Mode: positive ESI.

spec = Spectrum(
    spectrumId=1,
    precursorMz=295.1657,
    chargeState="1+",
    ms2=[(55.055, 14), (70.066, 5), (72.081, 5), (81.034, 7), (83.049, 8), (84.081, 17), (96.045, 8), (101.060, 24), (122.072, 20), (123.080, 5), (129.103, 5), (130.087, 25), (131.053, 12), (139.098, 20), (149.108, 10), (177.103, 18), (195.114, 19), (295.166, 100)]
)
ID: Ion formula probably C15H23N2O4+. It comes off at 0.8 min.
Peaks: m/z 55.055 C4H7+ | m/z 70.066 C4H8N+ | m/z 72.081 C4H10N+ | m/z 81.034 C5H5O+ | m/z 83.049 C5H7O+ | m/z 84.081 C5H10N+ | m/z 96.045 C5H6NO+ | m/z 101.060 C5H9O2+ | m/z 129.103 C6H13N2O+ | m/z 130.087 C6H12NO2+ | m/z 149.108 C9H13N2+ | m/z 177.103 C10H13N2O+ | m/z 195.114 C10H15N2O2+ | m/z 295.166 precursor

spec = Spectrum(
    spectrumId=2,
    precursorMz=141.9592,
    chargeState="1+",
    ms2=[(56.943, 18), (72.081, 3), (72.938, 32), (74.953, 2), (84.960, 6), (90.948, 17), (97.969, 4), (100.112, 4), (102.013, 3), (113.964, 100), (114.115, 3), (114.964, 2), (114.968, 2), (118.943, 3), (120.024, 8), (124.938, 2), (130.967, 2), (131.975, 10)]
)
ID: Likely inorganic or metal-containing ion. It comes off at 0.8 min.

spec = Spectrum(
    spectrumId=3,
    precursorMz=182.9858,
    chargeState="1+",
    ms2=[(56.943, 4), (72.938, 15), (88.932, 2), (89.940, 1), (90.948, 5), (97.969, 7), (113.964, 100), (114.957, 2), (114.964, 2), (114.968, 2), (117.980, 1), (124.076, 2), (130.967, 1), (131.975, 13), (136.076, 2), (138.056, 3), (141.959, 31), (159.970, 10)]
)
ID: Likely inorganic or metal-containing ion. It comes off at 0.9 min.

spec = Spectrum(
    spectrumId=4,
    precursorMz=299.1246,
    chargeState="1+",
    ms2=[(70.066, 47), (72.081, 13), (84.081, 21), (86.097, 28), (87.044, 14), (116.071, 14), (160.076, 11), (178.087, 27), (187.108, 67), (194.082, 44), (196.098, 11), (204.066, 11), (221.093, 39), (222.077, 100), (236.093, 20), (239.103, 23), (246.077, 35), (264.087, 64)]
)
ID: Ion formula probably C13H19N2O6+. It comes off at 0.9 min.
Chance of each structure for C13H15NO6 [M+NH4]+: O=C(O)CCc1cc(O)c2n(c1=O)C(C(=O)O)CCC2, p=0.16 | something else, p=0.84
Peaks: m/z 70.066 C4H8N+ | m/z 72.081 C4H10N+ | m/z 84.081 C5H10N+ | m/z 86.097 C5H12N+ | m/z 87.044 C4H7O2+ | m/z 116.071 C5H10NO2+ | m/z 160.076 C10H10NO+ | m/z 178.087 C10H12NO2+ | m/z 187.108 C8H15N2O3+ | m/z 194.082 C10H12NO3+ | m/z 196.098 C10H14NO3+ | m/z 204.066 C11H10NO3+ (loss of C2H9NO3) | m/z 221.093 C11H13N2O3+ (loss of C2H6O3) | m/z 222.077 C11H12NO4+ (loss of C2H7NO2) | m/z 236.093 C12H14NO4+ (loss of CH5NO2) | m/z 239.103 C11H15N2O4+ (loss of C2H4O2) | m/z 246.077 C13H12NO4+ (loss of 2 H2O + NH3) | m/z 264.087 C13H14NO5+ (loss of H2O + NH3)

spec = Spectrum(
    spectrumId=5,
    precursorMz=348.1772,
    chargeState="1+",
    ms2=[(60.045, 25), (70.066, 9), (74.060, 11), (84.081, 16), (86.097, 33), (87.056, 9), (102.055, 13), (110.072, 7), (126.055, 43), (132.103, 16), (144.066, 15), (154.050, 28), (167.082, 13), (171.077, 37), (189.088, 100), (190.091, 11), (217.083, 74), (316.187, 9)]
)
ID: [M+H]+ of C14H25N3O7; a weak lead is Ser-Glu-Ile, CCC(C)C(NC(=O)C(CCC(=O)O)NC(=O)C(N)CO)C(=O)O or something close to it. It comes off at 0.9 min.
Chance of each structure for C14H25N3O7 [M+H]+: Ser-Glu-Leu, CC(C)CC(NC(=O)C(CCC(=O)O)NC(=O)C(N)CO)C(=O)O, p=0.24 | Ser-Glu-Ile, CCC(C)C(NC(=O)C(CCC(=O)O)NC(=O)C(N)CO)C(=O)O, p=0.07 | something else, p=0.69
Peaks: m/z 60.045 C2H6NO+ | m/z 70.066 C4H8N+ | m/z 74.060 C3H8NO+ | m/z 84.081 C5H10N+ | m/z 86.097 C5H12N+ | m/z 87.056 C3H7N2O+ | m/z 102.055 C4H8NO2+ | m/z 110.072 C5H8N3+ | m/z 126.055 C6H8NO2+ | m/z 132.103 C6H14NO2+ | m/z 144.066 C6H10NO3+ | m/z 154.050 C7H8NO3+ | m/z 167.082 C8H11N2O2+ | m/z 171.077 C7H11N2O3+ | m/z 189.088 C7H13N2O4+ | m/z 217.083 C8H13N2O5+

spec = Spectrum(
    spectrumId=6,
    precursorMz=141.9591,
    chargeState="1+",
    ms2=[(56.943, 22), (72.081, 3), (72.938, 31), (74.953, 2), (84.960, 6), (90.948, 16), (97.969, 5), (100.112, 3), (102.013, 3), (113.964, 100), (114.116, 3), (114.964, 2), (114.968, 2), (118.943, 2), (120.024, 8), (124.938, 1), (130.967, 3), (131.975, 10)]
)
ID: Likely inorganic or metal-containing ion. It comes off at 1.0 min.

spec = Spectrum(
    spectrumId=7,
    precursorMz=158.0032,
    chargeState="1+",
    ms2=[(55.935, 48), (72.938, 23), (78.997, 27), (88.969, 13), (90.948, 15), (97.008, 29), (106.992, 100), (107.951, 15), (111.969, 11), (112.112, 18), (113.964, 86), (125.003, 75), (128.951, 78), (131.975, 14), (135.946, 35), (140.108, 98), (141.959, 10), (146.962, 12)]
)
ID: Probably not a sample metabolite as such: iron adduct ion, FeC5H10O2+. It comes off at 1.0 min.

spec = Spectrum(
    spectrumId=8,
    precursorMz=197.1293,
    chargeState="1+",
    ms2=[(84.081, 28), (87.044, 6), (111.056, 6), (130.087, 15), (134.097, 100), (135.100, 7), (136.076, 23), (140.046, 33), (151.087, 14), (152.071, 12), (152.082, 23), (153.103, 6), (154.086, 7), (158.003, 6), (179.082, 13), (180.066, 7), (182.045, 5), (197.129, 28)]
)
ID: C10H17N2O2+; most likely C10H16N2O2 as [M+H]+. No structure assigned. It comes off at 1.0 min.
Chance of each structure for C10H16N2O2 [M+H]+: alpha-Amino-1H-pyrrole-1-hexanoic acid, NC(CCCCn1cccc1)C(=O)O, p=0.43 | something else, p=0.57
Peaks: m/z 84.081 C5H10N+ | m/z 87.044 C4H7O2+ | m/z 111.056 C5H7N2O+ (loss of C5H10O) | m/z 130.087 C6H12NO2+ (loss of C4H5N) | m/z 134.097 C9H12N+ (loss of CH5NO2) | m/z 136.076 C8H10NO+ (loss of C2H7NO) | m/z 151.087 C8H11N2O+ (loss of C2H6O) | m/z 152.071 C8H10NO2+ (loss of C2H7N) | m/z 153.103 C8H13N2O+ (loss of C2H4O) | m/z 197.129 precursor

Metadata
Organism or sample type: Homo sapiens
MS platform: Q Exactive
Study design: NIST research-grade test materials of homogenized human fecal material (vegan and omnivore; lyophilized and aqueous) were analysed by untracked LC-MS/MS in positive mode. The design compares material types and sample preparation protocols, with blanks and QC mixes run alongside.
This injection: material form: aqueous; material: feces; extract: methanol-water (1:1); method: Q Exactive, C18 reverse phase, positive mode; treatment: omnivore diet
Study: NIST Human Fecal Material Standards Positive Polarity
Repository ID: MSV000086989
